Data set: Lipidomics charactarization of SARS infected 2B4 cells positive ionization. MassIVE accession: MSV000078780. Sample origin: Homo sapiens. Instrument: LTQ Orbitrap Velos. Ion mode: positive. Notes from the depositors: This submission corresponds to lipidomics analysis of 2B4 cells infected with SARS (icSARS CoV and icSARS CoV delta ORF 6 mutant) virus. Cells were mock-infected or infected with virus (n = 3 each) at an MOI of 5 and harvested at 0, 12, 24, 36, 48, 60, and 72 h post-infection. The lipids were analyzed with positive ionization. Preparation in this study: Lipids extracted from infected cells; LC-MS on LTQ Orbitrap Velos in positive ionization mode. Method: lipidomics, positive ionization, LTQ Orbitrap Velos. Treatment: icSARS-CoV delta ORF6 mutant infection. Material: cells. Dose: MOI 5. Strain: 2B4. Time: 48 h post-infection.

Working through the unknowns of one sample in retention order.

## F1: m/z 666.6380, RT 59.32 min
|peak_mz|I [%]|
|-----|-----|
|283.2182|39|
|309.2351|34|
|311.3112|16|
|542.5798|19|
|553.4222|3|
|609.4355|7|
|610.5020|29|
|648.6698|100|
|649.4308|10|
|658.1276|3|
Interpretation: Ion formula probably C42H84NO4+. Some main peaks are unassigned, so the spectrum may be mixed.

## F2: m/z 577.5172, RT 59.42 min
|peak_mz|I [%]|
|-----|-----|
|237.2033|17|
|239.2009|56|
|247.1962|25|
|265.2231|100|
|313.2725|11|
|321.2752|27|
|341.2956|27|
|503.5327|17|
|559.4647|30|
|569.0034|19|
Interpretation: Composition C37H69O4+; not identified further. A better scan would help confirm this. Some main peaks are unassigned, so the spectrum may be mixed.

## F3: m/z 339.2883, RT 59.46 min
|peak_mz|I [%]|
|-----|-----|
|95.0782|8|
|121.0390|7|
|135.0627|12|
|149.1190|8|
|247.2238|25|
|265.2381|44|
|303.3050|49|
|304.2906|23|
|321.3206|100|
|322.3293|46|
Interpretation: Composition C21H39O3+; not identified further. A better scan would help confirm this. Some main peaks are unassigned, so the spectrum may be mixed.

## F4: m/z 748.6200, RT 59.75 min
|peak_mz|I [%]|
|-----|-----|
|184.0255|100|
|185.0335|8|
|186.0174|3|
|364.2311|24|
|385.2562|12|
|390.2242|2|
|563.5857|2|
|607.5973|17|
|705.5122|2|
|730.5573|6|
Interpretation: Ion formula probably C42H87NO7P+. A better scan would help confirm this.

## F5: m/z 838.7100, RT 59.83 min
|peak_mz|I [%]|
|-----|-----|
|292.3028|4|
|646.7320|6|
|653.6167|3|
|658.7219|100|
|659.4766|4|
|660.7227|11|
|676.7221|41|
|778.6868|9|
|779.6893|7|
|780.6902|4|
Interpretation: C50H96NO8+; most likely C50H95NO8 as [M+H]+. No structure assigned. A better scan would help confirm this. Confidence 0.91.
Peak formulas, by exact mass: 658.7219 = C46H92N+

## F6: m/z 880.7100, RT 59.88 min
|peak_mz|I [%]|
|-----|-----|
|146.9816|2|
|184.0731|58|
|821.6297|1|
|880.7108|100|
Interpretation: A weak lead: PC O-44:4, C52H98NO7P, [M+H]+. Confidence 0.53.
Peak formulas, by exact mass: 880.7108 = precursor; 184.0731 = C5H15NO4P+

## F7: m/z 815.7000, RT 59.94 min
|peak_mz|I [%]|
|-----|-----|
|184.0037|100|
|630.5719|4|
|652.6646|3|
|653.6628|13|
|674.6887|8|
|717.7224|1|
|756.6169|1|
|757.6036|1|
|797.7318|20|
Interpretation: Ion formula probably C47H96N2O6P+.

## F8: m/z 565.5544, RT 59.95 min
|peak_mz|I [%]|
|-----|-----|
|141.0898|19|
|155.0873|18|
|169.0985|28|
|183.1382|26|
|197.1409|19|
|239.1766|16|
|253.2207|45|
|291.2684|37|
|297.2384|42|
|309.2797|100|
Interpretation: Ion formula probably C37H73O3+. This ion alone may not settle the call.

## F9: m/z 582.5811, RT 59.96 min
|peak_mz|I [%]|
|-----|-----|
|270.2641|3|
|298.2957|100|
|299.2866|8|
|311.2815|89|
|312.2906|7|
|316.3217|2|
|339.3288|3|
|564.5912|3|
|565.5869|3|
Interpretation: Composition C37H76NO3+; not identified further. A better scan would help confirm this.

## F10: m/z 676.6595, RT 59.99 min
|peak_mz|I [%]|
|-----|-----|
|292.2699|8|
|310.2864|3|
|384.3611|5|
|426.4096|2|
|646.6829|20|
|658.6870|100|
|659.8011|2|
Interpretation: Ion formula probably C44H86NO3+. Some main peaks are unassigned, so the spectrum may be mixed.

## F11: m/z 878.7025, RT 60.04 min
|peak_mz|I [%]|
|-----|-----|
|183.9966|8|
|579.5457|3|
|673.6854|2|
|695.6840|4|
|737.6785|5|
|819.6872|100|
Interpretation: Ion formula probably C52H97NO7P+. A better scan would help confirm this. Confidence 0.62.
Peak formulas, by exact mass: 819.6872 = C50H94NO5P+•; 737.6785 = C50H89O3+

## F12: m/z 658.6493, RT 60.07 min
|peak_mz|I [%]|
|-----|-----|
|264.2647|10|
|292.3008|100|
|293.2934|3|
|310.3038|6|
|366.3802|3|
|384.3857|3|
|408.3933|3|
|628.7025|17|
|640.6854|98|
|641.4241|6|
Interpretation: Ion formula probably C44H84NO2+. A better scan would help confirm this. Some main peaks are unassigned, so the spectrum may be mixed.

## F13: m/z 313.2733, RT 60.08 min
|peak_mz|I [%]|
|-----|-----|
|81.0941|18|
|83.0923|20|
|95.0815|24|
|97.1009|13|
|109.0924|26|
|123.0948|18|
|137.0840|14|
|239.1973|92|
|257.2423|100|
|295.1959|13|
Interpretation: Ion formula probably C19H37O3+. Some main peaks are unassigned, so the spectrum may be mixed.

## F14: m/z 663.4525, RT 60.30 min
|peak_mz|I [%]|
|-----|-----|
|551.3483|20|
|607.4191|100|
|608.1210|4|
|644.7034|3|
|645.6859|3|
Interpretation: Composition C42H64O4P+; not identified further. A better scan would help confirm this. Some main peaks are unassigned, so the spectrum may be mixed.

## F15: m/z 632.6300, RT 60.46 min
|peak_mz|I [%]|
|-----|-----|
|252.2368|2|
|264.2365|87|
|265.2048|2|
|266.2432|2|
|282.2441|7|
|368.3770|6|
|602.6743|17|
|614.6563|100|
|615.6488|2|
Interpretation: Composition C42H82NO2+; not identified further. A better scan would help confirm this. Some main peaks are unassigned, so the spectrum may be mixed.

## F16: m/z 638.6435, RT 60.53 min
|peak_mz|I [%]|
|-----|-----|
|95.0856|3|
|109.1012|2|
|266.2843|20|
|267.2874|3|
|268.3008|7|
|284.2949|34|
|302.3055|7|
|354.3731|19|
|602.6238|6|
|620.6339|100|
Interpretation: Probably Cer 41:0;O2, C41H83NO3, as [M+H]+. Confidence 0.82.
Peak formulas, by exact mass: 620.6339 = C41H82NO2+; 602.6238 = C41H80NO+; 354.3731 = C23H48NO+; 302.3055 = C18H40NO2+; 284.2949 = C18H38NO+; 268.3008 = C18H38N+; 266.2843 = C18H36N+

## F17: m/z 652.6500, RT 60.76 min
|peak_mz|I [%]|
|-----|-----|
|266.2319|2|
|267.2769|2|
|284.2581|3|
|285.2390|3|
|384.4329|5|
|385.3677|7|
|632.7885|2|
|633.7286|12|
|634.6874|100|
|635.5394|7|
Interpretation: Ion formula probably C42H84NO3+. The selected precursor is its M+2 isotope peak.

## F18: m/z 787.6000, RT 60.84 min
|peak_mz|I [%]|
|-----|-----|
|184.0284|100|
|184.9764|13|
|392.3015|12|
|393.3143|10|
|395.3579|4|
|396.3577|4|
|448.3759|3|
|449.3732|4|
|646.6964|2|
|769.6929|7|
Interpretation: Ion formula probably C44H85NO8P+. The selected precursor is its M+1 isotope peak. Confidence 0.55.

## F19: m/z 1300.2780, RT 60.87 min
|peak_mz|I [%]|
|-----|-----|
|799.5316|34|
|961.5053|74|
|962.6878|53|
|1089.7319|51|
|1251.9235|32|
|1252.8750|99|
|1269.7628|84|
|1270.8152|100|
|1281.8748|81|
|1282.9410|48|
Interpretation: Ion formula probably C84H167N2O6+. This ion alone may not settle the call. Some main peaks are unassigned, so the spectrum may be mixed.

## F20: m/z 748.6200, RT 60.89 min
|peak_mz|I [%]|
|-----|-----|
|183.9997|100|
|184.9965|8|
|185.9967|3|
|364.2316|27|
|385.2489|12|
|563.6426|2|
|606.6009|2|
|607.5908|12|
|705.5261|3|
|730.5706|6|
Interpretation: A weak lead: PC O-34:0, C42H86NO7P, [M+H]+. Confidence 0.51.
Peak formulas, by exact mass: 385.2489 = C21H38O4P+; 183.9997 = C3H7NO6P+

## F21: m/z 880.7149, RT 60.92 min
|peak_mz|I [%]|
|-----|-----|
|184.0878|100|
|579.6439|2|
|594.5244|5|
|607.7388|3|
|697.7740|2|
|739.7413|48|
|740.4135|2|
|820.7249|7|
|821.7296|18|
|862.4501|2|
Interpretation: A weak lead: PC 44:2, C52H100NO8P, [M+H-H2O]+. Confidence 0.59.
Peak formulas, by exact mass: 594.5244 = C33H73NO5P+

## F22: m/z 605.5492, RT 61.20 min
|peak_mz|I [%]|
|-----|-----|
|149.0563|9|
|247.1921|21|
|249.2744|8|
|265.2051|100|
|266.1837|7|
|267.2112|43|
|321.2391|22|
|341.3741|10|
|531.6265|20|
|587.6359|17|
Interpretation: Composition C39H73O4+; not identified further. A better scan would help confirm this.

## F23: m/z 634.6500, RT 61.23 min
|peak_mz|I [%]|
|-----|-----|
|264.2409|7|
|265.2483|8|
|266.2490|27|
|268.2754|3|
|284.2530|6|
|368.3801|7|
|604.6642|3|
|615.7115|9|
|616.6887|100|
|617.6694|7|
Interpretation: Reads as inorganic or metal-containing ion. Confidence 0.80.

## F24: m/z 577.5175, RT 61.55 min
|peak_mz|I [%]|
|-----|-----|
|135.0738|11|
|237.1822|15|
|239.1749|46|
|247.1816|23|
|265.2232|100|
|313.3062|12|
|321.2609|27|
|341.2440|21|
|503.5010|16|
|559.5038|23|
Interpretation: Composition C37H69O4+; not identified further. A better scan would help confirm this. Some main peaks are unassigned, so the spectrum may be mixed.

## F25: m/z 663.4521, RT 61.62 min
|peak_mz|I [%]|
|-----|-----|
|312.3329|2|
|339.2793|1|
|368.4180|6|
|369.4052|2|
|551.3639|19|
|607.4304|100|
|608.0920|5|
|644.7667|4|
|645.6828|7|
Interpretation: Ion formula probably C42H64O4P+. A better scan would help confirm this.

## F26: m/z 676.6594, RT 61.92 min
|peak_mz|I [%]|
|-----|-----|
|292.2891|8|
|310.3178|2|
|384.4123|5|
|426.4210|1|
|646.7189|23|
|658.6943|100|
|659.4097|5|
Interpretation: Composition C44H86NO3+; not identified further. A better scan would help confirm this. Some main peaks are unassigned, so the spectrum may be mixed.

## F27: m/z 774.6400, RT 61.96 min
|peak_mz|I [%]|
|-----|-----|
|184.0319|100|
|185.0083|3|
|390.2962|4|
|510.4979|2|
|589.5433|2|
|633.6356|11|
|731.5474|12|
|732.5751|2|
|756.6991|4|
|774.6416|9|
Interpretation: Probably PC O-36:1, C44H88NO7P, as [M+H]+. Confidence 0.88.

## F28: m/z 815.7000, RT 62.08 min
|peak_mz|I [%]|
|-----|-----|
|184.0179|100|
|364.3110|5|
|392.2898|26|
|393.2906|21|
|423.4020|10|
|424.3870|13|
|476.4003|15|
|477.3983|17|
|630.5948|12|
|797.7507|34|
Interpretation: Ion formula probably C47H96N2O6P+.

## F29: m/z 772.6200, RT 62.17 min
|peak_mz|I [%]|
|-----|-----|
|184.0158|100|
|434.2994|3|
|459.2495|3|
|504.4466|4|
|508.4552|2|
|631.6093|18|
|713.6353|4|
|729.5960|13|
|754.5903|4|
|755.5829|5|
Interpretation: Ion formula probably C44H87NO7P+. Confidence 0.66.
Peak formulas, by exact mass: 184.0158 = C7H7NO3P+

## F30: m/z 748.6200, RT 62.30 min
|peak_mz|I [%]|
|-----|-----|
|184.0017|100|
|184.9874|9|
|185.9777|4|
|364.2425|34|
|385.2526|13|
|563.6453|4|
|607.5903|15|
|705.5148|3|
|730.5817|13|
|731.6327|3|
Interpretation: Composition C42H87NO7P+; not identified further. A better scan would help confirm this.

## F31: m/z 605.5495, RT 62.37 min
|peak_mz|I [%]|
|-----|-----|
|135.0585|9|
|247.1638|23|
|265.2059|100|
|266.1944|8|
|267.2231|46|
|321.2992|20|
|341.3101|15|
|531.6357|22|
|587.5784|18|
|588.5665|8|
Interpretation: Ion formula probably C39H73O4+. A better scan would help confirm this. Some main peaks are unassigned, so the spectrum may be mixed.

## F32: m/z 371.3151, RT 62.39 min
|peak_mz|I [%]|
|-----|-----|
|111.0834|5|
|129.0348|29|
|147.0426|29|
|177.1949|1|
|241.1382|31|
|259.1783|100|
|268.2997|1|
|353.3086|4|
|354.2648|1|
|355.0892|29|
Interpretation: Composition C22H43O4+; not identified further. A better scan would help confirm this. Some main peaks are unassigned, so the spectrum may be mixed.

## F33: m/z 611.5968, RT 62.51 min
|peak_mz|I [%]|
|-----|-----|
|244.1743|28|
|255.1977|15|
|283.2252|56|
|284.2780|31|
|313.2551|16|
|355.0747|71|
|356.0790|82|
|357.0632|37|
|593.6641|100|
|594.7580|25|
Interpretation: Ion formula probably C39H79O4+. A better scan would help confirm this. Some main peaks are unassigned, so the spectrum may be mixed.

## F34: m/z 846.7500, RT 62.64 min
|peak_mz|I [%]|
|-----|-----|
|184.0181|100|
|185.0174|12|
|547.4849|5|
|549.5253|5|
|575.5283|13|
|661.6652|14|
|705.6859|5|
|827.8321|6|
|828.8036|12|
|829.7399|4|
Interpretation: Ion formula probably C53H100NO6+. The call may need more than this one scan. Some main peaks are unassigned, so the spectrum may be mixed.
